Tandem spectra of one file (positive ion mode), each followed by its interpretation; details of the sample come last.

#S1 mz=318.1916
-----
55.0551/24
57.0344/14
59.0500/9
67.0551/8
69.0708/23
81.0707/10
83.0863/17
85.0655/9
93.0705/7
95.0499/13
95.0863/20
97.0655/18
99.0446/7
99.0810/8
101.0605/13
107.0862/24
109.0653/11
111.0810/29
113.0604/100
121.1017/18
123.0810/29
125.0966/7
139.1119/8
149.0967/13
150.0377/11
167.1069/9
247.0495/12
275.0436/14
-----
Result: Ion formula C15H28NO6+; adduct and structure open. This scan alone may not settle the call. Confidence 0.94. Retention time: 19.3 min.
Fragment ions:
  m/z 55.0551 C4H7+
  m/z 57.0344 C3H5O+
  m/z 59.0500 C3H7O+
  m/z 67.0551 C5H7+
  m/z 69.0708 C5H9+
  m/z 81.0707 C6H9+
  m/z 83.0863 C6H11+
  m/z 85.0655 C5H9O+
  m/z 93.0705 C7H9+
  m/z 95.0499 C6H7O+
  m/z 95.0863 C7H11+
  m/z 97.0655 C6H9O+
  m/z 99.0446 C5H7O2+
  m/z 99.0810 C6H11O+
  m/z 101.0605 C5H9O2+
  m/z 107.0862 C8H11+
  m/z 109.0653 C7H9O+
  m/z 111.0810 C7H11O+
  m/z 113.0604 C6H9O2+
  m/z 121.1017 C9H13+
  m/z 123.0810 C8H11O+
  m/z 125.0966 C8H13O+
  m/z 139.1119 C9H15O+
  m/z 149.0967 C10H13O+
  m/z 167.1069 C10H15O2+

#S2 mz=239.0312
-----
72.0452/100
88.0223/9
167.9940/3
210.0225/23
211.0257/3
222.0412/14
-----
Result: Likely formula C10H10N2OS2 ([M+H]+, ion C10H11N2OS2+). Confidence 0.81. Retention time: 19.2 min.
Fragment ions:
  m/z 72.0452 C3H6NO+
  m/z 88.0223 C3H6NS+
Candidates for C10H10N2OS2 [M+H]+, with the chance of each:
  S-(1,3-benzothiazol-2-yl) N,N-dimethylcarbamothioate, CN(C)C(=O)Sc1nc2ccccc2s1, p=0.38
  none of these, p=0.62

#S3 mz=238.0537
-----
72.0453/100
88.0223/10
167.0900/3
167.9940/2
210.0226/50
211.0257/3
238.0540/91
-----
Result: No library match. Ranked ion formulas (unconfirmed): C11H12NO3S+ (score 0.86, explains 81%). The first would be C11H11NO3S as [M+H]+. Under C11H12NO3S+: fragments: 210.0226 C9H8NO3S+, 88.0223 C3H6NS+, 72.0453 C3H6NO+. Mass differences fit C2H4 to 210.0226. Retention time: 19.3 min.

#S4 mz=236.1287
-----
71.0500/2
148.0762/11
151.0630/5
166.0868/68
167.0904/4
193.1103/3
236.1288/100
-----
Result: Likely formula C13H17NO3 ([M+H]+, ion C13H18NO3+). Confidence 0.76. Retention time: 19.3 min.
Fragment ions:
  m/z 148.0762 C9H10NO+ (loss of C4H8O2)
  m/z 166.0868 C9H12NO2+ (loss of C4H6O)
  m/z 236.1288 precursor
Candidates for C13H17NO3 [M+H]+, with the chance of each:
  CN(C)c1ccc(C(=O)OCC=CCO)cc1 (in silico), p=0.09
  CC(=O)C(C)OC(=O)c1ccc(N(C)C)cc1 (in silico), p=0.03
  none of these, p=0.88

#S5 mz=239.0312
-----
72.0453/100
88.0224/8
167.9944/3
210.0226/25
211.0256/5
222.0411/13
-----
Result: Likely formula C10H10N2OS2 ([M+H]+, ion C10H11N2OS2+). Confidence 0.81. Retention time: 19.3 min.
Fragment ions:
  m/z 72.0453 C3H6NO+
  m/z 88.0224 C3H6NS+
Candidates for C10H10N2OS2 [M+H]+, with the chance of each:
  S-(1,3-benzothiazol-2-yl) N,N-dimethylcarbamothioate, CN(C)C(=O)Sc1nc2ccccc2s1, p=0.38
  none of these, p=0.62

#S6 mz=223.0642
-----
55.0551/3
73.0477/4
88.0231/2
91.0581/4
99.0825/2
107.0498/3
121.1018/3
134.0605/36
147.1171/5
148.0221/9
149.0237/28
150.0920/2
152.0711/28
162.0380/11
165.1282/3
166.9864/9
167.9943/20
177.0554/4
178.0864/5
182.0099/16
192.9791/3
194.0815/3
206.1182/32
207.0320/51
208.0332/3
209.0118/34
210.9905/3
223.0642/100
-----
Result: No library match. Formula: undetermined. Low-mass fragments fit 107.0498 C7H7O+, 55.0551 C4H7+. Retention time: 19.2 min.

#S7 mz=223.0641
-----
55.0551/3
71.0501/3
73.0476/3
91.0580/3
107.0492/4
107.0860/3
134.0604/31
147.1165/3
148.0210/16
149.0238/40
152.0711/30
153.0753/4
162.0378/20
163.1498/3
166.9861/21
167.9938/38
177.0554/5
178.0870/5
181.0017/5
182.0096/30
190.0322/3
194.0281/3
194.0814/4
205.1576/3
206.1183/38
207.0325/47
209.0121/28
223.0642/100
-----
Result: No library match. Formula: undetermined. Low-mass fragments fit 107.0860 C8H11+, 71.0501 C4H7O+, 55.0551 C4H7+. Retention time: 19.2 min.

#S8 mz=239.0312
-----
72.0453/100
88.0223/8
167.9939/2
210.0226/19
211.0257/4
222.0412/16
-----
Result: Likely formula C10H10N2OS2 ([M+H]+, ion C10H11N2OS2+). Confidence 0.81. Retention time: 19.2 min.
Fragment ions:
  m/z 72.0453 C3H6NO+
  m/z 88.0223 C3H6NS+
Candidates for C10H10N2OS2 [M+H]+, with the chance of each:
  S-(1,3-benzothiazol-2-yl) N,N-dimethylcarbamothioate, CN(C)C(=O)Sc1nc2ccccc2s1, p=0.38
  none of these, p=0.62

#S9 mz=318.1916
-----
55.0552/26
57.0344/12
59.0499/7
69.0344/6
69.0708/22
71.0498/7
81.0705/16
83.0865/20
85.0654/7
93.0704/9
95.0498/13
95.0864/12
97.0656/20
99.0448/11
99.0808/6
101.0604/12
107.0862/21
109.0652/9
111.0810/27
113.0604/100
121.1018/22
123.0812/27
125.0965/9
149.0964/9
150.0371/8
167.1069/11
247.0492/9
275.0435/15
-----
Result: Likely formula C15H24O6 ([M+NH4]+, ion C15H28NO6+). Confidence 0.86. Retention time: 19.3 min.
Fragment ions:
  m/z 55.0552 C4H7+
  m/z 57.0344 C3H5O+
  m/z 59.0499 C3H7O+
  m/z 69.0344 C4H5O+
  m/z 69.0708 C5H9+
  m/z 71.0498 C4H7O+
  m/z 81.0705 C6H9+
  m/z 83.0865 C6H11+
  m/z 85.0654 C5H9O+
  m/z 93.0704 C7H9+
  m/z 95.0498 C6H7O+
  m/z 95.0864 C7H11+
  m/z 97.0656 C6H9O+
  m/z 99.0448 C5H7O2+
  m/z 99.0808 C6H11O+
  m/z 101.0604 C5H9O2+
  m/z 107.0862 C8H11+
  m/z 109.0652 C7H9O+
  m/z 111.0810 C7H11O+
  m/z 113.0604 C6H9O2+
  m/z 121.1018 C9H13+
  m/z 123.0812 C8H11O+
  m/z 125.0965 C8H13O+
  m/z 149.0964 C10H13O+
  m/z 167.1069 C10H15O2+

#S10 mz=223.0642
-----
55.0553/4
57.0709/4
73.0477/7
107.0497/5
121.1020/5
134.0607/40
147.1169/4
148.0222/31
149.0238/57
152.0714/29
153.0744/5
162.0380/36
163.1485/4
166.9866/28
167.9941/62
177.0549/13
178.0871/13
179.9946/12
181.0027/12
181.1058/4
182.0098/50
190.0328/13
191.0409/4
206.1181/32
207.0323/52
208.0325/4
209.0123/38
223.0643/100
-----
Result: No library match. Formula: undetermined. Low-mass fragments fit 107.0497 C7H7O+, 57.0709 C4H9+. Retention time: 19.3 min.

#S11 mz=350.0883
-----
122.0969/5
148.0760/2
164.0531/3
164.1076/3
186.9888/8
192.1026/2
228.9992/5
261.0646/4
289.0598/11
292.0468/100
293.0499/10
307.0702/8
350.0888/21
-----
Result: Tentative composition C17H20NO3S2+. Confidence 0.53. Retention time: 19.2 min.
Fragment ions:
  m/z 122.0969 C8H12N+
  m/z 186.9888 C7H7O2S2+
  m/z 228.9992 C9H9O3S2+
  m/z 289.0598 C15H15NOS2+•
  m/z 292.0468 C14H14NO2S2+ (loss of C3H6O)
  m/z 350.0888 precursor

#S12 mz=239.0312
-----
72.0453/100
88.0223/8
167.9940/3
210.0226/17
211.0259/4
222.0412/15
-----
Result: Likely formula C10H10N2OS2 ([M+H]+, ion C10H11N2OS2+). Confidence 0.81. Retention time: 19.3 min.
Fragment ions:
  m/z 72.0453 C3H6NO+
  m/z 88.0223 C3H6NS+
Candidates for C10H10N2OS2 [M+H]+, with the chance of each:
  S-(1,3-benzothiazol-2-yl) N,N-dimethylcarbamothioate, CN(C)C(=O)Sc1nc2ccccc2s1, p=0.38
  none of these, p=0.62

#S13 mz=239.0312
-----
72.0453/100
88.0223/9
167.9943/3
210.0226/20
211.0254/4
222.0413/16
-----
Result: Likely formula C10H10N2OS2 ([M+H]+, ion C10H11N2OS2+). Confidence 0.81. Retention time: 19.2 min.
Fragment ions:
  m/z 72.0453 C3H6NO+
  m/z 88.0223 C3H6NS+
Candidates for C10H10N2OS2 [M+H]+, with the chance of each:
  S-(1,3-benzothiazol-2-yl) N,N-dimethylcarbamothioate, CN(C)C(=O)Sc1nc2ccccc2s1, p=0.38
  none of these, p=0.62

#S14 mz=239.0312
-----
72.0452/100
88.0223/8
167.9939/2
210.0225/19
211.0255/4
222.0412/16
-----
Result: Likely formula C10H10N2OS2 ([M+H]+, ion C10H11N2OS2+). Confidence 0.81. Retention time: 19.3 min.
Fragment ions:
  m/z 72.0452 C3H6NO+
  m/z 88.0223 C3H6NS+
Candidates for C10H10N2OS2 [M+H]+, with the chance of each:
  S-(1,3-benzothiazol-2-yl) N,N-dimethylcarbamothioate, CN(C)C(=O)Sc1nc2ccccc2s1, p=0.38
  none of these, p=0.62

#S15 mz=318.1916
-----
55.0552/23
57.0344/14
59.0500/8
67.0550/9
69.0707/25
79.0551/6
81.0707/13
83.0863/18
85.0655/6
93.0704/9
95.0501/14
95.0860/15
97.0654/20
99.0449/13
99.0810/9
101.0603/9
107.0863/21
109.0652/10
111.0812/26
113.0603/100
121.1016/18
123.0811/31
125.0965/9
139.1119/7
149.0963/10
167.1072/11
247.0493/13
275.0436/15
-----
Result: Likely formula C15H24O6 ([M+NH4]+, ion C15H28NO6+). This scan alone may not settle the call. Confidence 0.82. Retention time: 19.2 min.
Fragment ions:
  m/z 55.0552 C4H7+
  m/z 57.0344 C3H5O+
  m/z 59.0500 C3H7O+
  m/z 67.0550 C5H7+
  m/z 69.0707 C5H9+
  m/z 79.0551 C6H7+
  m/z 81.0707 C6H9+
  m/z 83.0863 C6H11+
  m/z 85.0655 C5H9O+
  m/z 93.0704 C7H9+
  m/z 95.0501 C6H7O+
  m/z 95.0860 C7H11+
  m/z 97.0654 C6H9O+
  m/z 99.0449 C5H7O2+
  m/z 99.0810 C6H11O+
  m/z 101.0603 C5H9O2+
  m/z 107.0863 C8H11+
  m/z 109.0652 C7H9O+
  m/z 111.0812 C7H11O+
  m/z 113.0603 C6H9O2+
  m/z 121.1016 C9H13+
  m/z 123.0811 C8H11O+
  m/z 125.0965 C8H13O+
  m/z 139.1119 C9H15O+
  m/z 149.0963 C10H13O+
  m/z 167.1072 C10H15O2+

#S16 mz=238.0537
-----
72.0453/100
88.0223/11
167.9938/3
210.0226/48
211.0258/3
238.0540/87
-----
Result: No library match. Ranked ion formulas (unconfirmed): C11H12NO3S+ (score 0.86, explains 82%). The first would be C11H11NO3S as [M+H]+. Under C11H12NO3S+: fragments: 210.0226 C9H8NO3S+, 88.0223 C3H6NS+, 72.0453 C3H6NO+. Mass differences fit C2H4 to 210.0226. Retention time: 19.3 min.

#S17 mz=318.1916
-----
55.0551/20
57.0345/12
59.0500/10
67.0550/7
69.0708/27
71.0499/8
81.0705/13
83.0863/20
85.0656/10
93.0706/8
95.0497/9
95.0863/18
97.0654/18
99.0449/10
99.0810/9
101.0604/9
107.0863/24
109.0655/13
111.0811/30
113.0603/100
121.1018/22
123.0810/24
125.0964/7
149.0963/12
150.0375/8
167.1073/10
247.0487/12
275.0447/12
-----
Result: Likely formula C15H24O6 ([M+NH4]+, ion C15H28NO6+). Confidence 0.88. Retention time: 19.2 min.
Fragment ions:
  m/z 55.0551 C4H7+
  m/z 57.0345 C3H5O+
  m/z 59.0500 C3H7O+
  m/z 67.0550 C5H7+
  m/z 69.0708 C5H9+
  m/z 71.0499 C4H7O+
  m/z 81.0705 C6H9+
  m/z 83.0863 C6H11+
  m/z 85.0656 C5H9O+
  m/z 93.0706 C7H9+
  m/z 95.0497 C6H7O+
  m/z 95.0863 C7H11+
  m/z 97.0654 C6H9O+
  m/z 99.0449 C5H7O2+
  m/z 99.0810 C6H11O+
  m/z 101.0604 C5H9O2+
  m/z 107.0863 C8H11+
  m/z 109.0655 C7H9O+
  m/z 111.0811 C7H11O+
  m/z 113.0603 C6H9O2+
  m/z 121.1018 C9H13+
  m/z 123.0810 C8H11O+
  m/z 125.0964 C8H13O+
  m/z 149.0963 C10H13O+
  m/z 167.1073 C10H15O2+

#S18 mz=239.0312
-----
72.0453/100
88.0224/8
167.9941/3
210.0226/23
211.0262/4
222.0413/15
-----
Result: Likely formula C10H10N2OS2 ([M+H]+, ion C10H11N2OS2+). Confidence 0.81. Retention time: 19.2 min.
Fragment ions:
  m/z 72.0453 C3H6NO+
  m/z 88.0224 C3H6NS+
Candidates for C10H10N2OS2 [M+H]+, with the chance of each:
  S-(1,3-benzothiazol-2-yl) N,N-dimethylcarbamothioate, CN(C)C(=O)Sc1nc2ccccc2s1, p=0.38
  none of these, p=0.62

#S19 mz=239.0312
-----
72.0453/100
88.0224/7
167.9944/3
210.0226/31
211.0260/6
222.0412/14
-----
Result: Likely formula C10H10N2OS2 ([M+H]+, ion C10H11N2OS2+). Confidence 0.81. Retention time: 19.3 min.
Fragment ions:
  m/z 72.0453 C3H6NO+
  m/z 88.0224 C3H6NS+
Candidates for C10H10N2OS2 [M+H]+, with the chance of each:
  S-(1,3-benzothiazol-2-yl) N,N-dimethylcarbamothioate, CN(C)C(=O)Sc1nc2ccccc2s1, p=0.38
  none of these, p=0.62

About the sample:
Method: hydroxyl derivatization
Run type: blank
Title: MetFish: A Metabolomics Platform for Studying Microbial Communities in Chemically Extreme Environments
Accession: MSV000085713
